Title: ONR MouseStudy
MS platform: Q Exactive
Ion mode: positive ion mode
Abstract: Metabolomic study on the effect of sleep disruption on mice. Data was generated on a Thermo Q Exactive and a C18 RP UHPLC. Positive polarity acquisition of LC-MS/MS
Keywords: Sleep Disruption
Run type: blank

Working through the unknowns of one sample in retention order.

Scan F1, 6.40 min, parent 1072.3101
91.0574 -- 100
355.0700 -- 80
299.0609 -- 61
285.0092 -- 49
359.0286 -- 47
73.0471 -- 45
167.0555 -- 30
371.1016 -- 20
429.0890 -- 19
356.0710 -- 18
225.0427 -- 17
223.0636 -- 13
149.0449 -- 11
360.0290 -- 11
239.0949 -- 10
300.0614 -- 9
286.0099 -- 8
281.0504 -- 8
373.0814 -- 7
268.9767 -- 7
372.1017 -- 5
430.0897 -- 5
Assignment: Reads as siloxane background ion.

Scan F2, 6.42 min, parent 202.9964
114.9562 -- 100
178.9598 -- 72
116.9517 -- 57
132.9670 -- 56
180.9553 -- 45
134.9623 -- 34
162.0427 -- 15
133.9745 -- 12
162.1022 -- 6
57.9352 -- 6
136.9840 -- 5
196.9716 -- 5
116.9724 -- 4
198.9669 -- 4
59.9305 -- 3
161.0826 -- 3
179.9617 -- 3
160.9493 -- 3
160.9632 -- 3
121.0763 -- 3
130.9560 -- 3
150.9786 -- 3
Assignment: Reads as inorganic or metal-containing ion.

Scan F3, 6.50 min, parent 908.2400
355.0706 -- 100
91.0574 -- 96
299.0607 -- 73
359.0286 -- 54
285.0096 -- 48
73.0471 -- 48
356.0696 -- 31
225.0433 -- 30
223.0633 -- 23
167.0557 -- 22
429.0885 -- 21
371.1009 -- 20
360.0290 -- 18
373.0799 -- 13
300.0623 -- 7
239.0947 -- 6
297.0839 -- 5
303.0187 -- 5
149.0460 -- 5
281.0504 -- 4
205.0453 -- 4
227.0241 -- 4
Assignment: Reads as siloxane background ion.

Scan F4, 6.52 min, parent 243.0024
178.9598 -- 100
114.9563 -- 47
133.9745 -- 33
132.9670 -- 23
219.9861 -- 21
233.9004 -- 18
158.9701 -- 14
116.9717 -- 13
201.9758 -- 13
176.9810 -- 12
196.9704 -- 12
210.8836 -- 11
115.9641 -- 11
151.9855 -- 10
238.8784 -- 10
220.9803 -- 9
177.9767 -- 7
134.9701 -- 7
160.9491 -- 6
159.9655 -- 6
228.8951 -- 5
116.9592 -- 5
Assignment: Reads as inorganic or metal-containing ion.

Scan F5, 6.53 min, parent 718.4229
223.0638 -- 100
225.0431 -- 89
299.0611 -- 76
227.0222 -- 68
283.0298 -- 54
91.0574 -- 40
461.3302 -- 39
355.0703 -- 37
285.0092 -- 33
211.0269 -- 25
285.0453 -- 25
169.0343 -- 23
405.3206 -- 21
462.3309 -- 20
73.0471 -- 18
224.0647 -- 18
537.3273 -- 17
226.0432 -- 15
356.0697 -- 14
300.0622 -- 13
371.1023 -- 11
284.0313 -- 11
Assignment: Reads as siloxane background ion.

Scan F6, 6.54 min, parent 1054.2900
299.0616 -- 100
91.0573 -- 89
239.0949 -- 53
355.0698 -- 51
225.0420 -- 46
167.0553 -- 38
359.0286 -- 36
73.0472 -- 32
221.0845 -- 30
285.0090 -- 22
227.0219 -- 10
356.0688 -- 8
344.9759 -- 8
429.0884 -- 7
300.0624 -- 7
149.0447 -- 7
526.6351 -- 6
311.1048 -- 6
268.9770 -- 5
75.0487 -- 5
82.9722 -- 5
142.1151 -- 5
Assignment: Reads as siloxane background ion.

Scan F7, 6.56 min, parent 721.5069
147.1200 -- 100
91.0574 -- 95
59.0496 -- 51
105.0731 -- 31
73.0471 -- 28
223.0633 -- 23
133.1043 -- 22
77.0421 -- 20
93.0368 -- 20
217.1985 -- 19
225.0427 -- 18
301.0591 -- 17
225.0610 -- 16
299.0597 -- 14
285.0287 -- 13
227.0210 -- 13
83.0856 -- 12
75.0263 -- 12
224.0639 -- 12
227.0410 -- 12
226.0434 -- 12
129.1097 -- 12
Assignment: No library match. No formula scored well.

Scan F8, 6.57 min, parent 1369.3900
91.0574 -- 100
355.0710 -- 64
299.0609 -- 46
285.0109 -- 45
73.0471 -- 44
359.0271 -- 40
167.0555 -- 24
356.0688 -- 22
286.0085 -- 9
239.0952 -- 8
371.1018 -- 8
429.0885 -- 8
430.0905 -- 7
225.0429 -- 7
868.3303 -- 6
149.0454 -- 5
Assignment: Reads as siloxane background ion.

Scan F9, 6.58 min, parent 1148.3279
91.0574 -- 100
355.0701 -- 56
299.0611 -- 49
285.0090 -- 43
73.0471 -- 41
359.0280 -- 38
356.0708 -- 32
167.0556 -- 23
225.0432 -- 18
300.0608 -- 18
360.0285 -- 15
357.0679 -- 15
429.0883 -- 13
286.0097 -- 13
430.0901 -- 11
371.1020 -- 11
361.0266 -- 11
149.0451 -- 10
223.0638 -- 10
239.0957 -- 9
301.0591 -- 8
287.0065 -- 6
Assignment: Reads as siloxane background ion.

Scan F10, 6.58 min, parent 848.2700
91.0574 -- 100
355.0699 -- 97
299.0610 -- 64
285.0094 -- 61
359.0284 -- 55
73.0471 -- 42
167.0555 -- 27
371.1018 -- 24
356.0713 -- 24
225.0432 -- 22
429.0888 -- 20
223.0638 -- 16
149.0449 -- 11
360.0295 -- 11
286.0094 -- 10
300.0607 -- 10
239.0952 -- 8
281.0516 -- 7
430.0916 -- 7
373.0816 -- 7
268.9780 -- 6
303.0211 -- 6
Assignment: Reads as siloxane background ion.

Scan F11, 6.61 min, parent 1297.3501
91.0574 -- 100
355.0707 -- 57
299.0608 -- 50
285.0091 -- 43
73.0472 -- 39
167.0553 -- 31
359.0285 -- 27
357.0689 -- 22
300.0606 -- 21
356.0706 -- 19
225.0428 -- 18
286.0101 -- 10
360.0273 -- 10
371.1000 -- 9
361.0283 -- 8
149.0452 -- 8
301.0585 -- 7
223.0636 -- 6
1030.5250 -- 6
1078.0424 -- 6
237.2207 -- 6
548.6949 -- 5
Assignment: Reads as siloxane background ion.

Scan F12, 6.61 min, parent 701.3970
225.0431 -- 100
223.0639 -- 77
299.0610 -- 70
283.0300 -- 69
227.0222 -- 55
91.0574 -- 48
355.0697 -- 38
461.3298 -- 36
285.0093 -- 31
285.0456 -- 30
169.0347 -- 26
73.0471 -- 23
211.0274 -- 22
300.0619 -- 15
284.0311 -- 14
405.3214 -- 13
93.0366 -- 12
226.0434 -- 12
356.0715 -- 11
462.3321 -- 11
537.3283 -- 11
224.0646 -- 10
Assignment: Reads as siloxane background ion.

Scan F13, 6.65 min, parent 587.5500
587.5492 -- 100 <C36H72N2NaO2+ (precursor)>
311.2947 -- 17 <C20H39O2+>
283.2636 -- 10 <C18H35O2+>
465.0074 -- 5
323.7822 -- 4
Assignment: Tentatively N-[2-(hexadecanoylamino)ethyl]octadecanamide, CCCCCCCCCCCCCCCCCC(=O)NCCNC(=O)CCCCCCCCCCCCCCC or a related isomer (C36H72N2O2, [M+Na]+). This ion alone may not settle the call.

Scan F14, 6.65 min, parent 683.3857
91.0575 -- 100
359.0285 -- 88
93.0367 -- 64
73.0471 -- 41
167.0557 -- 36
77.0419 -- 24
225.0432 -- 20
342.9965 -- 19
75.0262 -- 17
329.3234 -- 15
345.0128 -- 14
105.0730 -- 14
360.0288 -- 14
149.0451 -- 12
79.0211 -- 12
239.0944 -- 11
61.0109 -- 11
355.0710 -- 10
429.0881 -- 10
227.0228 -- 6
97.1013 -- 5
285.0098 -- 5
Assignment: Reads as siloxane background ion.

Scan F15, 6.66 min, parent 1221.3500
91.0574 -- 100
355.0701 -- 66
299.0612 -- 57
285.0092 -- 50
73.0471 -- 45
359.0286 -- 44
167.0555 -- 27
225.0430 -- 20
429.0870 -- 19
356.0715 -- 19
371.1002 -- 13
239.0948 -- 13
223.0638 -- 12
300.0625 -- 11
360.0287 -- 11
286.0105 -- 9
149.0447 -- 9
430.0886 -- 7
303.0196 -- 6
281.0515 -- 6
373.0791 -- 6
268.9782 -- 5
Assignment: Reads as siloxane background ion.

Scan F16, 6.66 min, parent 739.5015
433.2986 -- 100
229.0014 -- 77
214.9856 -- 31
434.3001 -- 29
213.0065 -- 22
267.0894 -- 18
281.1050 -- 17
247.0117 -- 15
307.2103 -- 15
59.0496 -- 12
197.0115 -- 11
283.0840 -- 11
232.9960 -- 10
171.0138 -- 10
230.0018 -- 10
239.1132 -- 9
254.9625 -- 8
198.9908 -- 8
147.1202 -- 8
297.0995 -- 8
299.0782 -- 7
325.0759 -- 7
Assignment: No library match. Tentative formulas, best first: C40H72N2O8P+ 0.11.

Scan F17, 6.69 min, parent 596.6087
282.2782 -- 100 <C18H36NO+>
310.3085 -- 92 <C20H40NO+>
309.3262 -- 32 <C20H41N2+>
565.5662 -- 31 <C36H73N2O2+ (loss of CH5N)>
281.2944 -- 29 <C18H37N2+>
299.3047 -- 27 <C18H39N2O+>
327.3373 -- 23 <C20H43N2O+>
311.3129 -- 23
283.2826 -- 17
566.5737 -- 12
328.3392 -- 8
300.3087 -- 3
312.3138 -- 3
Assignment: Tentatively N-[2-(heptadecanoylamino)ethyl]octadecanamide, CCCCCCCCCCCCCCCCCC(=O)NCCNC(=O)CCCCCCCCCCCCCCCC or a related isomer (C37H74N2O2, [M+NH4]+).
Chance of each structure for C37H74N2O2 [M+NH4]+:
  N-[2-(heptadecanoylamino)ethyl]octadecanamide, CCCCCCCCCCCCCCCCCC(=O)NCCNC(=O)CCCCCCCCCCCCCCCC: 51%
  not listed: 49%

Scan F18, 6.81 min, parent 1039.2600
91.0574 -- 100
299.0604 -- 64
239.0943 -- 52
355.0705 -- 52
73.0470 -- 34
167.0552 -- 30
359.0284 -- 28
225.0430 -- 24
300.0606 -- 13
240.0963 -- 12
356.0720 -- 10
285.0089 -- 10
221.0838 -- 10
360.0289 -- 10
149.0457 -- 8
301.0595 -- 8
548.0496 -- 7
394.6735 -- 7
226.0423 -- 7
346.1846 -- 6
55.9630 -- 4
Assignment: Reads as siloxane background ion.

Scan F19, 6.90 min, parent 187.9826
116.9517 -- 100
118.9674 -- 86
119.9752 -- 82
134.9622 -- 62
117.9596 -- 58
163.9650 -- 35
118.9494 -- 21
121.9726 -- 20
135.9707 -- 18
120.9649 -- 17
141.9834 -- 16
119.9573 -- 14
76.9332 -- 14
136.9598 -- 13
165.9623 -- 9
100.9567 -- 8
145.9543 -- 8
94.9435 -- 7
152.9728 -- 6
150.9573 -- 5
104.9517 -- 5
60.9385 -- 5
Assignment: Reads as inorganic or metal-containing ion.

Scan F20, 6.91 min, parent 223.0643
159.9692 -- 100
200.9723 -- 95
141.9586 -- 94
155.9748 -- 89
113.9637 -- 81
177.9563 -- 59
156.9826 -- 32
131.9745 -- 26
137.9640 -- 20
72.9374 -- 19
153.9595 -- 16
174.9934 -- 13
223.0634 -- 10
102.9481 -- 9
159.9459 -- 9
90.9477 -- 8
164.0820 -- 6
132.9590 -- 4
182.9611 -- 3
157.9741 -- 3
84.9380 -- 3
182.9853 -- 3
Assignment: Reads as inorganic or metal-containing ion.

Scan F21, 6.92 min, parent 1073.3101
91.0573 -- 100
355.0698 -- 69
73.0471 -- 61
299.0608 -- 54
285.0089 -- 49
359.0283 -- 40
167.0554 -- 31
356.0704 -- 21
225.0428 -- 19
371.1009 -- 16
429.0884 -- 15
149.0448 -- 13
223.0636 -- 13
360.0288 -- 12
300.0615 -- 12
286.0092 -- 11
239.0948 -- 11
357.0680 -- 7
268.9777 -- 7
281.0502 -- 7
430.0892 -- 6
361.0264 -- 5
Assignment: Reads as siloxane background ion.

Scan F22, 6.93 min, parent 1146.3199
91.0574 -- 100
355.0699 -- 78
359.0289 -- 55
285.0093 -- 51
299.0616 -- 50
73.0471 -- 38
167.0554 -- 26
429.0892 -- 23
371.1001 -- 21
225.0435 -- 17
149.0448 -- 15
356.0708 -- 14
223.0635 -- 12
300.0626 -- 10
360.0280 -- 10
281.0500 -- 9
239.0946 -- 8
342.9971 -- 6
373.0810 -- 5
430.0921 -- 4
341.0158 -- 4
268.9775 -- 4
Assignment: Reads as siloxane background ion.
